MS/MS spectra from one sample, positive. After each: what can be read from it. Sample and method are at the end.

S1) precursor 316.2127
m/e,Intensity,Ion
84.0814,0.097,C5H10N+
85.0653,0.056,C5H9O+
86.0970,0.162,C5H12N+
87.0446,0.162,C4H7O2+
99.0443,0.064,C5H7O2+
102.0918,0.052,C5H12NO+
113.0725,0.044,
115.0395,0.063,C5H7O3+
116.0708,0.140,C5H10NO2+
123.1171,0.059,C9H15+
139.0392,0.054,C7H7O3+
142.1226,0.088,C8H16NO+
144.0827,0.040,
149.0595,0.089,C9H9O2+
150.0634,0.066,
159.0667,0.169,
159.0781,0.108,
173.1288,0.087,
176.0914,0.200,C7H14NO4+
185.1310,0.041,
199.1833,0.042,
200.1033,0.081,
201.1265,0.044,C14H17O+
214.1440,0.058,C11H20NO3+
216.1230,0.833,C10H18NO4+
217.1266,0.117,
300.1914,0.171,
316.2114,1.000,precursor
Which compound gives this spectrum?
C16H30NO5+; most likely C16H29NO5 as [M+H]+. No structure assigned. A better scan would help confirm this. RT = 1.3 min.
Ranked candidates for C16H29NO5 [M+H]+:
- 0.28 COC(=O)CCC(=O)OCCN1C(C)(C)CC(O)CC1(C)C
- 0.17 C=C(CC(=O)OC)OOCCN1C(C)(C)CC(O)CC1(C)C
- 0.55 not listed

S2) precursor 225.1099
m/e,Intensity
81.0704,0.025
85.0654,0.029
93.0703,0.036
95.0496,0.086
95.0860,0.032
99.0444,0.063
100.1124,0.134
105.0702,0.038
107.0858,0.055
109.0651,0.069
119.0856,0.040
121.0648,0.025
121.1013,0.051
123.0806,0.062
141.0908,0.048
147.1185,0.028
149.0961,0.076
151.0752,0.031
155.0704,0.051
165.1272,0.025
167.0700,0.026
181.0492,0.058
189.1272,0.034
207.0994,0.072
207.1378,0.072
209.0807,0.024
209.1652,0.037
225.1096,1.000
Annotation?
Precursor loses H2O to 207.0994. By mass alone: 155.0704 C8H11O3+, 99.0444 C5H7O2+, 95.0860 C7H11+, 85.0654 C5H9O+, 81.0704 C6H9+. RT = 1.4 min

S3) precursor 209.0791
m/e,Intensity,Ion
81.0705,0.149,C6H9+
89.0602,0.174,C4H9O2+
93.0704,0.184,C7H9+
95.0495,0.305,C6H7O+
95.0860,0.163,C7H11+
99.0446,0.244,C5H7O2+
103.0758,0.391,C5H11O2+
105.0339,0.316,C7H5O+
105.0701,0.131,C8H9+
107.0858,0.176,C8H11+
109.0651,0.533,C7H9O+
111.0819,0.122,
119.0857,0.133,
121.0652,0.166,C8H9O+ (CH5NaO3 lost)
123.0806,0.331,
135.0806,0.146,
137.0597,0.130,C8H9O2+ (CH5NaO2 lost)
147.0806,0.150,
149.0597,0.704,C9H9O2+ (H5NaO2 lost)
149.0961,0.350,
151.0754,0.589,C9H11O2+ (H3NaO2 lost)
153.0927,0.135,
155.1087,0.163,
163.1117,0.133,
167.0703,0.169,C9H11O3+ (H3NaO lost)
177.0550,0.159,
191.1067,0.164,
209.0787,1.000,precursor
Annotation?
Best ion formula, uncertain: C9H14NaO4+. This spectrum alone may not be enough to confirm it. RT = 1.3 min

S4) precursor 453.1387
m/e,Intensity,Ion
85.0291,0.129,C4H5O2+
86.0978,0.018,
97.0292,0.037,
119.0500,0.017,
120.0823,0.019,
123.0442,0.551,C7H7O2+
124.0478,0.018,
127.0402,0.020,
136.0771,0.017,
139.0390,1.000,C7H7O3+
140.0439,0.096,
140.0700,0.015,
147.0441,0.123,C9H7O2+
151.0405,0.058,
159.9891,0.014,
163.0405,0.022,
165.0546,0.250,C9H9O3+
179.9038,0.018,
181.0516,0.016,
188.0719,0.020,
207.0685,0.060,
273.0778,0.055,
291.0865,0.217,C15H15O6+
292.0938,0.066,
298.8069,0.015,
316.3409,0.019,
Annotation?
[M+H]+ of C21H24O11; a weak lead is Catechin 7-O-glucopyranoside, OCC1OC(Oc2cc(O)c3c(c2)OC(c2ccc(O)c(O)c2)C(O)C3)C(O)C(O)C1O or something close to it. RT = 1.3 min.
Ranked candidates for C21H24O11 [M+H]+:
- 0.50 Catechin 7-O-glucopyranoside, OCC1OC(Oc2cc(O)c3c(c2)OC(c2ccc(O)c(O)c2)C(O)C3)C(O)C(O)C1O
- 0.17 Catechin-5-O-glucoside, OCC1OC(Oc2cc(O)cc3c2CC(O)C(c2ccc(O)c(O)c2)O3)C(O)C(O)C1O
- 0.07 Catechin 4'-O-glucopyranoside, OCC1OC(Oc2ccc(C3Oc4cc(O)cc(O)c4CC3O)cc2O)C(O)C(O)C1O
- 0.05 Catechin 3'-glucoside, OCC1OC(Oc2cc(C3Oc4cc(O)cc(O)c4CC3O)ccc2O)C(O)C(O)C1O
- 0.21 not listed

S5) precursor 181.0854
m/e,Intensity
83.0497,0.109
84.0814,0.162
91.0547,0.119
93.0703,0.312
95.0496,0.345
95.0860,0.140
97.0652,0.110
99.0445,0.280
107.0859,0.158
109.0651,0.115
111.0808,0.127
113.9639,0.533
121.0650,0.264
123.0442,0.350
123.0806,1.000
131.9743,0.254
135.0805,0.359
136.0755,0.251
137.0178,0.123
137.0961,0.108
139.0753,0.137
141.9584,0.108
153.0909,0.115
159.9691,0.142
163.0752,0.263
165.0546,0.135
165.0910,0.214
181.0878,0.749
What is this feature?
Precursor loses H2O to 163.0752, C2H4O2 to 121.0650, C2H2O3 to 107.0859, C3H2O3 to 95.0860. By mass alone: 137.0961 C9H13O+, 123.0442 C7H7O2+, 121.0650 C8H9O+, 111.0808 C7H11O+, 109.0651 C7H9O+, 107.0859 C8H11+, 99.0445 C5H7O2+, 97.0652 C6H9O+, 95.0860 C7H11+, 95.0496 C6H7O+, 93.0703 C7H9+, 91.0547 C7H7+, 83.0497 C5H7O+. RT = 1.4 min

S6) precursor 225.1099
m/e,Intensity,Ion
81.0706,0.037,C6H9+
93.0704,0.046,C7H9+
95.0496,0.081,C6H7O+
95.0860,0.044,C7H11+
97.0652,0.042,C6H9O+
99.0444,0.081,C5H7O2+
100.1125,0.134,
107.0858,0.059,C8H11+
109.0651,0.081,C7H9O+
111.0807,0.071,C7H11O+
114.0916,0.059,
119.0860,0.036,C9H11+
123.0806,0.059,
125.0964,0.037,C8H13O+
139.0754,0.037,C8H11O2+ (C2H7NaO2 lost)
149.0961,0.081,C10H13O+ (H5NaO3 lost)
151.0753,0.054,C9H11O2+ (CH7NaO2 lost)
155.0701,0.064,C8H11O3+ (C2H7NaO lost)
165.0551,0.037,
165.0911,0.039,C10H13O2+ (H5NaO2 lost)
167.1088,0.048,
181.0497,0.081,
207.0651,0.039,
207.0997,0.091,C10H16NaO3+ (H2O lost)
207.1380,0.063,
209.0800,0.044,
209.1661,0.049,
225.1096,1.000,precursor
Identity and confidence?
Best ion formula, uncertain: C10H18NaO4+. A better scan would help confirm this. RT = 1.3 min

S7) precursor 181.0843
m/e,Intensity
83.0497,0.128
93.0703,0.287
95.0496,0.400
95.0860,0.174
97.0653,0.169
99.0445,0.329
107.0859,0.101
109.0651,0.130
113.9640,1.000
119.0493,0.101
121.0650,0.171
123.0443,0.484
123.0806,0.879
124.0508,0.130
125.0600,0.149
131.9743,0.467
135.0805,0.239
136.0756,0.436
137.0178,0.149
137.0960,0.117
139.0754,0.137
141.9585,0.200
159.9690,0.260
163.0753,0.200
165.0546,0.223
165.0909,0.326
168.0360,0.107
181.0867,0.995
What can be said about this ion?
By mass alone: 136.0756 C8H10NO+, 125.0600 C7H9O2+, 123.0443 C7H7O2+, 121.0650 C8H9O+, 109.0651 C7H9O+, 107.0859 C8H11+, 99.0445 C5H7O2+, 97.0653 C6H9O+, 95.0860 C7H11+, 83.0497 C5H7O+. Often a marker: 136.0756 (tyrosine immonium); isomers are possible. RT = 1.3 min

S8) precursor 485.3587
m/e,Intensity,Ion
81.0710,0.013,
84.0820,0.059,
102.0918,1.000,C5H12NO+
103.0961,0.045,
123.1170,0.075,C9H15+
128.1084,0.055,
141.0843,0.011,
184.1694,0.108,C11H22NO+ (*C1CC(C)(C)N(CCO)C(C)(C)C1)
229.0368,0.010,
302.1961,0.134,C15H28NO5+ (*OC(=O)CCC(=O)OC1CC(C)(C)N(CCO)C(C)(C)C1)
303.2021,0.014,
328.3631,0.011,
347.8989,0.010,
435.6766,0.010,
467.8170,0.012,
485.3582,0.825,precursor
Which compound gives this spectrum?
[M+H]+ of C26H48N2O6, probably CC1(C)CC(OC(=O)CCC(=O)OC2CC(C)(C)N(CCO)C(C)(C)C2)CC(C)(C)N1CCO. RT = 1.3 min.
Ranked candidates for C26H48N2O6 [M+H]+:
- 0.72 CC1(C)CC(OC(=O)CCC(=O)OC2CC(C)(C)N(CCO)C(C)(C)C2)CC(C)(C)N1CCO
- 0.04 CCON1C(C)(C)CC(OC(=O)CCC(=O)OC2CC(C)(C)N(OCC)C(C)(C)C2)CC1(C)C
- 0.24 not listed

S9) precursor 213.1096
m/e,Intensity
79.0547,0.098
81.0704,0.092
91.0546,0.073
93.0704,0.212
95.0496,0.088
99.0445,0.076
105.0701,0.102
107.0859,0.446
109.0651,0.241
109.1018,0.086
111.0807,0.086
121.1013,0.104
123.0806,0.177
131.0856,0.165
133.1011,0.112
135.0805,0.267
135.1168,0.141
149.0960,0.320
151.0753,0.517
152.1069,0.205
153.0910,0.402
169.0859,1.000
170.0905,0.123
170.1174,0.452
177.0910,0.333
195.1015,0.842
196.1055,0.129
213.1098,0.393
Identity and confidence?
Unknown. RT = 1.4 min

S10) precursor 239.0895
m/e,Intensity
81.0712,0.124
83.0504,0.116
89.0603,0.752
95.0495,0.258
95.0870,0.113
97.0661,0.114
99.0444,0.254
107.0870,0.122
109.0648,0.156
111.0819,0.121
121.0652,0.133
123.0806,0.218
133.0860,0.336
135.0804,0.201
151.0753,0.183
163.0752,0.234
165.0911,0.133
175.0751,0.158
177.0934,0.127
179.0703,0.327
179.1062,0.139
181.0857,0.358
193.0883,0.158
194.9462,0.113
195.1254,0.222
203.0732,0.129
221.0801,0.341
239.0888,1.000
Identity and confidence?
Best ion formula, uncertain: C10H16NaO5+. A better scan would help confirm this. RT = 1.4 min

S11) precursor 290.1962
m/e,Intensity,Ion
85.0663,0.047,
86.0978,0.063,
95.0505,0.053,
95.0865,0.038,
99.0453,0.055,
109.0662,0.042,
121.1022,0.024,
123.0442,0.495,C7H7O2+
123.0818,0.023,
124.0492,0.053,
125.0606,0.024,
139.0389,1.000,C7H7O3+
139.0766,0.040,
140.0439,0.051,
144.1033,0.042,
147.0439,0.185,C9H7O2+
149.0970,0.031,
151.0409,0.055,
151.0753,0.138,C9H11O2+
161.0613,0.026,
165.0549,0.147,
167.1090,0.055,
179.0726,0.048,
207.0652,0.104,
209.1198,0.071,
259.0902,0.036,
259.1150,0.909,
260.1177,0.079,
Identity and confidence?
Best ion formula, uncertain: C14H28NO5+. A better scan would help confirm this. RT = 1.3 min

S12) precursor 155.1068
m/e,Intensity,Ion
79.0548,0.118,C6H7+ (C3H8O2 lost)
81.0705,0.338,C6H9+ (C3H6O2 lost)
83.0497,0.092,C5H7O+ (C4H8O lost)
85.0290,0.062,C4H5O2+ (C5H10 lost)
85.0654,0.126,C5H9O+ (C4H6O lost)
90.9482,0.070,
91.0547,0.071,C7H7+ (C2H8O2 lost)
93.0704,0.237,C7H9+ (C2H6O2 lost)
95.0497,0.735,C6H7O+ (C3H8O lost)
95.0860,0.448,C7H11+ (C2H4O2 lost)
97.0652,1.000,C6H9O+ (C3H6O lost)
99.0445,0.468,C5H7O2+ (C4H8 lost)
109.0651,0.383,C7H9O+ (C2H6O lost)
109.1015,0.198,C8H13+ (CH2O2 lost)
110.0717,0.938,
111.0444,0.275,C6H7O2+ (C3H8 lost)
111.0808,0.324,C7H11O+ (C2H4O lost)
113.0600,0.060,C6H9O2+ (C3H6 lost)
113.9640,0.281,
119.0495,0.062,
123.0445,0.128,
127.0755,0.169,C7H11O2+ (C2H4 lost)
131.9742,0.106,
137.0597,0.223,
137.0961,0.180,C9H13O+ (H2O lost)
139.0753,0.104,C8H11O2+ (CH4 lost)
140.0468,0.147,
155.1066,0.905,precursor
What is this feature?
C9H15O2+; most likely C9H14O2 as [M+H]+. No structure assigned. RT = 1.3 min

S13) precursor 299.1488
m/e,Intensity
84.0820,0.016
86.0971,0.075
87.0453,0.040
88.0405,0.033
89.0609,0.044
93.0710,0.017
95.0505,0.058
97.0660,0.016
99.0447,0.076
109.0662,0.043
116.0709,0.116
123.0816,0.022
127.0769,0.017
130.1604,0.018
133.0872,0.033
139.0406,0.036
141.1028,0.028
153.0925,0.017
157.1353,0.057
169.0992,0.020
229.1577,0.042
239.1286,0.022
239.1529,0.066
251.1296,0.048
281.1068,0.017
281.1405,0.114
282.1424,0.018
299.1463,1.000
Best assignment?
Best ion formula, uncertain: C14H20N4NaO2+. Another ion of the same compound would help confirm this. RT = 1.4 min

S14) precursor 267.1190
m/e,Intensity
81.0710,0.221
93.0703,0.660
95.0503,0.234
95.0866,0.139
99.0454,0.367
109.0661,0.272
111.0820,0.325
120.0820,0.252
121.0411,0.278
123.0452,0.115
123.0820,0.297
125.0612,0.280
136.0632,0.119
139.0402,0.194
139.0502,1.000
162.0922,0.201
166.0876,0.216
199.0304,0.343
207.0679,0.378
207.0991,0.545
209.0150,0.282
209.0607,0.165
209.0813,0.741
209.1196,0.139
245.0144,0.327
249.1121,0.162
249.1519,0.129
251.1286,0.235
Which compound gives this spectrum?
Precursor loses C2H4O2 to 207.0991. By mass alone: 93.0703 C7H9+. RT = 1.3 min

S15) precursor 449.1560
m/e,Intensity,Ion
84.0449,0.170,C4H6NO+
86.0974,0.013,
101.0724,0.035,
123.0443,0.108,C7H7O2+
130.0500,0.743,C5H8NO3+
131.0536,0.055,
139.0408,0.058,
147.0445,0.055,C9H7O2+
147.0764,1.000,C5H11N2O3+
148.0622,0.012,
148.0803,0.086,
151.0389,0.345,C8H7O3+
152.0444,0.033,
163.0409,0.034,
165.0545,0.044,C9H9O3+
181.0495,0.046,C9H9O4+
188.0732,0.027,
193.0517,0.030,
217.0876,0.012,
249.1594,0.019,
285.0796,0.032,
303.0530,0.024,
303.0862,0.642,C16H15O6+
304.0898,0.083,
447.3529,0.010,
Annotation?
C21H25N2O9+; most likely C21H24N2O9 as [M+H]+. No structure assigned. RT = 1.4 min.
Ranked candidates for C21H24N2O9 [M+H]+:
- 0.15 NC(=O)CCC(NCc1c(O)cc(O)c2c1OC(c1ccc(O)c(O)c1)C(O)C2)C(=O)O (in silico)
- 0.85 not listed

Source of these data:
Listed for the study as a whole: Homo sapiens, environmental samples
Acquired on: Orbitrap (Q-Exactive)
Preparation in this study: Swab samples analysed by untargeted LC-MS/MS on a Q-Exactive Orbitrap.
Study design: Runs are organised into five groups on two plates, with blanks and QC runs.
Material: swab
